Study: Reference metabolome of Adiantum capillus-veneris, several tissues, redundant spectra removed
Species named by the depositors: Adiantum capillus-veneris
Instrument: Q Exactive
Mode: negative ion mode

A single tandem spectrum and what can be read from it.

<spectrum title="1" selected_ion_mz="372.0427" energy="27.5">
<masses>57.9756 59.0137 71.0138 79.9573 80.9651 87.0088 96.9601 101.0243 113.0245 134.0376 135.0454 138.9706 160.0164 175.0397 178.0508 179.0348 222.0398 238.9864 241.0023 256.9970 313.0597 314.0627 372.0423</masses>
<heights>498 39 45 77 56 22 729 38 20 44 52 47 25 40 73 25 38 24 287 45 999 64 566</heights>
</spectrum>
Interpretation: Tentative composition C11H18NO9S2-. (p = 0.57).
Assigned peaks: 57.9756 CNS-; 71.0138 C3H3O2-; 80.9651 HO3S-; 96.9601 HO4S-; 135.0454 C8H7O2-; 138.9706 C2H3O5S-; 175.0397 C10H7O3-; 178.0508 C9H8NO3-; 241.0023 C6H9O8S-; 256.9970 C6H9O9S-; 313.0597 C10H17O9S- loss of CHNS; 372.0423 C11H18NO9S2- (precursor)
